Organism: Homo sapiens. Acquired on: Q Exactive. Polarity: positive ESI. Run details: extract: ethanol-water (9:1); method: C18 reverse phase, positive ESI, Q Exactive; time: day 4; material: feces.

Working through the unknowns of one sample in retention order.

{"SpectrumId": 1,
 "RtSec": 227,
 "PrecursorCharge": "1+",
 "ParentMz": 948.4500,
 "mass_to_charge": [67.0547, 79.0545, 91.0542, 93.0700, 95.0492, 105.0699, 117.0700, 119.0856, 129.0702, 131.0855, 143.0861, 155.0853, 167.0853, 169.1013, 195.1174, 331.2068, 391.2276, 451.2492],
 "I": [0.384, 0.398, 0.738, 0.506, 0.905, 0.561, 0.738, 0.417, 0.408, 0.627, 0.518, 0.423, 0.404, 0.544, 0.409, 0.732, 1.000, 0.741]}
Low-mass fragments fit 169.1013 C13H13+, 155.0853 C12H11+, 143.0861 C11H11+, 131.0855 C10H11+, 129.0702 C10H9+, 119.0856 C9H11+, 117.0700 C9H9+, 105.0699 C8H9+, 93.0700 C7H9+, 91.0542 C7H7+, 79.0545 C6H7+, 67.0547 C5H7+. Often a marker: 91.0542 (benzyl or tropylium); isomers are possible. No formula scored well. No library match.

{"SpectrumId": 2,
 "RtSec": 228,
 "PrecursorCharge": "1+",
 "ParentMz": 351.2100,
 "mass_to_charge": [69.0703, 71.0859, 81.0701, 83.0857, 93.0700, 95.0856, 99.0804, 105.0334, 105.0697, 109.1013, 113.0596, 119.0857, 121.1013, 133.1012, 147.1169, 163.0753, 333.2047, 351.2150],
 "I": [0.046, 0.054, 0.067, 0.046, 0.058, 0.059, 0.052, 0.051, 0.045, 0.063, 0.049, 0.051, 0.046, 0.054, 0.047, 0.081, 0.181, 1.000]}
Low-mass fragments fit 147.1169 C11H15+, 133.1012 C10H13+, 121.1013 C9H13+, 119.0857 C9H11+, 109.1013 C8H13+, 105.0697 C8H9+, 95.0856 C7H11+, 93.0700 C7H9+, 83.0857 C6H11+, 81.0701 C6H9+, 71.0859 C5H11+, 69.0703 C5H9+. No formula scored well. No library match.

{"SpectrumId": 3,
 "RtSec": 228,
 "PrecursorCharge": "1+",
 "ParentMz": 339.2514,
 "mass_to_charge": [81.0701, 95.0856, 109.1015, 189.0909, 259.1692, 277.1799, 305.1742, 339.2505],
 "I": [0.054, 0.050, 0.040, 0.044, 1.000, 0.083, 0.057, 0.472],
 "annotation": ["C6H9+", "C7H11+", "C8H13+", "", "C17H23O2+ (loss of C3H12O2)", "C17H25O3+ (loss of C3H10O)", "", "C20H35O4+ (precursor)"]}
Ion C20H35O4+, likely [M+H]+ of C20H34O4; structure open. This scan alone may not settle the call. Estimated probability 0.79.
